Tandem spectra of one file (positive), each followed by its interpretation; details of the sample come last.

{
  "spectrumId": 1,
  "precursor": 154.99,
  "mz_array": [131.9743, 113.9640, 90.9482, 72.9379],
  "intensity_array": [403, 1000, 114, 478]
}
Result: Likely inorganic or metal-containing ion. It comes off at 4.4 min.

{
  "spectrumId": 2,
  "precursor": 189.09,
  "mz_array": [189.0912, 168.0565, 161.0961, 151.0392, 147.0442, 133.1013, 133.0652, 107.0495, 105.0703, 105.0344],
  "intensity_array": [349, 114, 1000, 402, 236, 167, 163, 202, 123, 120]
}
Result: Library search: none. Formula: undetermined. By mass alone: 133.1013 C10H13+, 107.0495 C7H7O+, 105.0703 C8H9+. It comes off at 4.4 min.

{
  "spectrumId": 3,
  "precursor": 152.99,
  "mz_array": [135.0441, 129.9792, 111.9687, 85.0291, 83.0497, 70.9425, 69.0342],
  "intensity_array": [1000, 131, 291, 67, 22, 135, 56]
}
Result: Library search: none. Formula: undetermined. It comes off at 4.4 min.

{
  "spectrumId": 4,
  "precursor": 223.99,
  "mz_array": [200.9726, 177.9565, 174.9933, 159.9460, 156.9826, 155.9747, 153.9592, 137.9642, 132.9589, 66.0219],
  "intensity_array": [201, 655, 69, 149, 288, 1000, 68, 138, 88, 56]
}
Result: Likely inorganic or metal-containing ion. It comes off at 4.5 min.

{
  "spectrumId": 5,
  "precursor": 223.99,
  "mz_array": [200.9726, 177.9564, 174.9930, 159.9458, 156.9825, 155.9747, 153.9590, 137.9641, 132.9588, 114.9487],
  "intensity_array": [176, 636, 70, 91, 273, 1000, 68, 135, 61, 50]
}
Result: Likely inorganic or metal-containing ion. It comes off at 4.4 min.

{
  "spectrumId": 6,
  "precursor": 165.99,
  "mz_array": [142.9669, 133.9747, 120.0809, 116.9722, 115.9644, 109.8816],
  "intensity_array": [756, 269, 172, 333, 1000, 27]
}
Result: Likely inorganic or metal-containing ion. It comes off at 4.4 min.

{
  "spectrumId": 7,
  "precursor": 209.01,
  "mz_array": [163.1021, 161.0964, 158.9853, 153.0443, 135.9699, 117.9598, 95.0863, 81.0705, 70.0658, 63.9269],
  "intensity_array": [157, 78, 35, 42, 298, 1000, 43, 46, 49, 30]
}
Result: Likely inorganic or metal-containing ion. It comes off at 4.4 min.

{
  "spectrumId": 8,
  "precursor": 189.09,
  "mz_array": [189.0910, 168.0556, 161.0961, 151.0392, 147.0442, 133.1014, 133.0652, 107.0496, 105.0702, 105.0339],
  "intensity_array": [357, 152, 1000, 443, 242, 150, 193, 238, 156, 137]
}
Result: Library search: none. Formula: undetermined. By mass alone: 161.0961 C11H13O+, 133.1014 C10H13+, 107.0496 C7H7O+, 105.0702 C8H9+. It comes off at 4.5 min.

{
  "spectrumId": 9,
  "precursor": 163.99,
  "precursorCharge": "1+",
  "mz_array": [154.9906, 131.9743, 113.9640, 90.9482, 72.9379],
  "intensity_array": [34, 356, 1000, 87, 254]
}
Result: Likely inorganic or metal-containing ion. It comes off at 4.5 min.

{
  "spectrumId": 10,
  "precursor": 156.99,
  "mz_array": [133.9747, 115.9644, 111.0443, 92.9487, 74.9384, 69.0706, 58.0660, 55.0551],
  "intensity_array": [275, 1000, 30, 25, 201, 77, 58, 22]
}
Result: Likely inorganic or metal-containing ion. It comes off at 4.4 min.

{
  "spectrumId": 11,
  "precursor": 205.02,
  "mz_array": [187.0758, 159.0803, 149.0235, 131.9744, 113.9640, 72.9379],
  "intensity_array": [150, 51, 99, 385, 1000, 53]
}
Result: Likely inorganic or metal-containing ion. A better scan would help confirm this. It comes off at 4.4 min.

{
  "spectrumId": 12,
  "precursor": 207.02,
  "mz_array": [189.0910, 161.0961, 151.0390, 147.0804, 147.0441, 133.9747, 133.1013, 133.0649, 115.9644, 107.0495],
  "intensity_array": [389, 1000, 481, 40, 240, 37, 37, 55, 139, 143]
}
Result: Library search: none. Formula: undetermined. By mass alone: 107.0495 C7H7O+. It comes off at 4.4 min.

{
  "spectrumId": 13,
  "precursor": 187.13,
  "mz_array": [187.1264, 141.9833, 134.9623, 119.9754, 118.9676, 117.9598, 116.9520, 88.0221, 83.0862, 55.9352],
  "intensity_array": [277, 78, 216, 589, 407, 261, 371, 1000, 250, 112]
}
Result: Likely inorganic or metal-containing ion. It comes off at 4.3 min.

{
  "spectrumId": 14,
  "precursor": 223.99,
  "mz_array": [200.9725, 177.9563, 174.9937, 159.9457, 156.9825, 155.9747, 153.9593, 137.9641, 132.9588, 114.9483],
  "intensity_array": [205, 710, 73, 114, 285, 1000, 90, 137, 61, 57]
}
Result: Likely inorganic or metal-containing ion. It comes off at 4.4 min.

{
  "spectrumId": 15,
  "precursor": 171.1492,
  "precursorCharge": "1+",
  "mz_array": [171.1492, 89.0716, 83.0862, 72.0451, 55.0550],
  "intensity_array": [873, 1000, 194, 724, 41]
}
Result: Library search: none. Formula: undetermined. By mass alone: 89.0716 C3H9N2O+, 83.0862 C6H11+, 72.0451 C3H6NO+. It comes off at 4.4 min.

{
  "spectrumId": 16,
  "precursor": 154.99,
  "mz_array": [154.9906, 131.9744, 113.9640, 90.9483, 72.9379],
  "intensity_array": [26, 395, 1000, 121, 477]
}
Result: Likely inorganic or metal-containing ion. It comes off at 4.4 min.

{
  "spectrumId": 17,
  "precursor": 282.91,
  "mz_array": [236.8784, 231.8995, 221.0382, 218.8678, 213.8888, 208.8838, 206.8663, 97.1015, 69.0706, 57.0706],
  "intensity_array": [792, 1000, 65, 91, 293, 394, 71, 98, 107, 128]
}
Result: Likely inorganic or metal-containing ion. A better scan would help confirm this. It comes off at 4.4 min.

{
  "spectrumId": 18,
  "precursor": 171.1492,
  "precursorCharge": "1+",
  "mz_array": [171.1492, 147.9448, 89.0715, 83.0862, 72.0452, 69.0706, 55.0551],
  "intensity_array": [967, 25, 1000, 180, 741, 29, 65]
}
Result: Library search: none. Formula: undetermined. By mass alone: 89.0715 C3H9N2O+, 83.0862 C6H11+. It comes off at 4.4 min.

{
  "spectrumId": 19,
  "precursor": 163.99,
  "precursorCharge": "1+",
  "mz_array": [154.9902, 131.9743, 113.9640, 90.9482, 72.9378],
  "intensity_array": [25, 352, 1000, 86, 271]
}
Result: Likely inorganic or metal-containing ion. It comes off at 4.4 min.

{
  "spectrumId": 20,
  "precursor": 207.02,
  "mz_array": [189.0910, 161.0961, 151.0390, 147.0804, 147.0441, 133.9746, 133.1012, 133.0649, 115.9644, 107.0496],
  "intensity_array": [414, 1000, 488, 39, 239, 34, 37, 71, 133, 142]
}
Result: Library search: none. Formula: undetermined. By mass alone: 107.0496 C7H7O+. It comes off at 4.5 min.

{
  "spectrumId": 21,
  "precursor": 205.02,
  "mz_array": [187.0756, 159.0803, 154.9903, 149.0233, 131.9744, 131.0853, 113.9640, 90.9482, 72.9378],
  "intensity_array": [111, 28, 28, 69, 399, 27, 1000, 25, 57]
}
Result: Likely inorganic or metal-containing ion. It comes off at 4.5 min.

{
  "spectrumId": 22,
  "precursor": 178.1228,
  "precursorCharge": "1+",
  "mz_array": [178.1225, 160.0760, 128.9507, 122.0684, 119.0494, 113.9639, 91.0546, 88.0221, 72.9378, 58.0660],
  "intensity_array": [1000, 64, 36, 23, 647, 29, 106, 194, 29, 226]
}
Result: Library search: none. Formula: undetermined. By mass alone: 91.0546 C7H7+. Possible markers: 91.0546 (benzyl or tropylium). It comes off at 4.4 min.

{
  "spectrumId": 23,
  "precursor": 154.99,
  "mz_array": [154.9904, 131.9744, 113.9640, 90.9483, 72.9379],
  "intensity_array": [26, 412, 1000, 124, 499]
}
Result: Likely inorganic or metal-containing ion. It comes off at 4.5 min.

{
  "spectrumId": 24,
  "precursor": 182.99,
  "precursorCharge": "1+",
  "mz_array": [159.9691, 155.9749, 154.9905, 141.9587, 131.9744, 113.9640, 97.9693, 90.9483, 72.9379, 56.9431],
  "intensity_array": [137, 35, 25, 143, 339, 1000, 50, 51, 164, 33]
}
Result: Likely inorganic or metal-containing ion. It comes off at 4.4 min.

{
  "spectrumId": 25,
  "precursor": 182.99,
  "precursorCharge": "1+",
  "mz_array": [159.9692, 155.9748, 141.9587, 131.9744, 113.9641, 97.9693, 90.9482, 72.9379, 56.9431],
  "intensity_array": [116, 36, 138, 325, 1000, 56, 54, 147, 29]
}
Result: Likely inorganic or metal-containing ion. It comes off at 4.4 min.

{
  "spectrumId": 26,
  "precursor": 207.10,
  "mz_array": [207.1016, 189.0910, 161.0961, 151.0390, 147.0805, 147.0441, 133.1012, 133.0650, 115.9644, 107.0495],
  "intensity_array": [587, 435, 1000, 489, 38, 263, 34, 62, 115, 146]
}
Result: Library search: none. Formula: undetermined. By mass alone: 151.0390 C8H7O3+, 107.0495 C7H7O+. It comes off at 4.4 min.

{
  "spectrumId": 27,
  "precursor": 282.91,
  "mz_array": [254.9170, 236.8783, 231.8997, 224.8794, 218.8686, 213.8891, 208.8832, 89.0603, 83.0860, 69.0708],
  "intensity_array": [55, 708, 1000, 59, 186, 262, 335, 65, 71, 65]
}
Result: Likely inorganic or metal-containing ion. It comes off at 4.5 min.

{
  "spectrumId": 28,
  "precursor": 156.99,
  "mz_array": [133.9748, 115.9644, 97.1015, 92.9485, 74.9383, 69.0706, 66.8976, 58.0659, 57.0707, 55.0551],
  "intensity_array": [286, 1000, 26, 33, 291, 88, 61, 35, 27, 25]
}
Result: Likely inorganic or metal-containing ion. It comes off at 4.4 min.

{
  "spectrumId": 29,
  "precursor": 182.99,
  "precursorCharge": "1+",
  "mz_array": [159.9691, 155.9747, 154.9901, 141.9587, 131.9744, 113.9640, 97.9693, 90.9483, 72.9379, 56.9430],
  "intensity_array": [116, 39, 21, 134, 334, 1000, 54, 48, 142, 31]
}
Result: Likely inorganic or metal-containing ion. It comes off at 4.5 min.

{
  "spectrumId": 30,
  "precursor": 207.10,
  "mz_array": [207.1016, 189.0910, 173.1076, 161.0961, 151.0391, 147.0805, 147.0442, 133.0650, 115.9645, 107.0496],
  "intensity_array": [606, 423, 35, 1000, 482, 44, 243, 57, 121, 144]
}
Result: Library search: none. Formula: undetermined. By mass alone: 161.0961 C11H13O+, 151.0391 C8H7O3+. It comes off at 4.4 min.

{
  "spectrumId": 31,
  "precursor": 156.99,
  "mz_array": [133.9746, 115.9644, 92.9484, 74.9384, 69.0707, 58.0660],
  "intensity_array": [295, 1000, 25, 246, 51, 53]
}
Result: Likely inorganic or metal-containing ion. It comes off at 4.5 min.

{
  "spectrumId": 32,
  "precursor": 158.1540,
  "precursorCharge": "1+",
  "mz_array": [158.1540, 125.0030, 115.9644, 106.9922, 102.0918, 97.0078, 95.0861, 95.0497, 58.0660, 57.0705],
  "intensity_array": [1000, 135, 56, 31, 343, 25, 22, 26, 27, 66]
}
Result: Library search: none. Formula: undetermined. By mass alone: 102.0918 C5H12NO+, 57.0705 C4H9+. It comes off at 4.4 min.

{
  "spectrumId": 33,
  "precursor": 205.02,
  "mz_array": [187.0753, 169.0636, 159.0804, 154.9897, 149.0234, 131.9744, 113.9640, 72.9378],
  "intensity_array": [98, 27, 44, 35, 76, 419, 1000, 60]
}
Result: Likely inorganic or metal-containing ion. It comes off at 4.4 min.

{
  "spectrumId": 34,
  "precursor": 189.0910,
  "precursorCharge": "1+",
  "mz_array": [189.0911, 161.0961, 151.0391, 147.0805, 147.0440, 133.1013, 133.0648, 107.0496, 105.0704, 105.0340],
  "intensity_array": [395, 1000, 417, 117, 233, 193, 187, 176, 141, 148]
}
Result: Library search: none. Formula: undetermined. By mass alone: 147.0805 C10H11O+, 133.1013 C10H13+, 133.0648 C9H9O+, 107.0496 C7H7O+, 105.0704 C8H9+. It comes off at 4.4 min.

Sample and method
Organism or sample type: Penicillium sp.
Acquired on: Q-Exactive Plus
Preparation in this study: Q-Exactive Plus, data-dependent MS2, positive mode.
Run details: method: Q-Exactive Plus, ddMS2, positive mode; medium: potato dextrose broth, SPE-depleted
Dataset: Penicillium sp SPE DepletedMedia
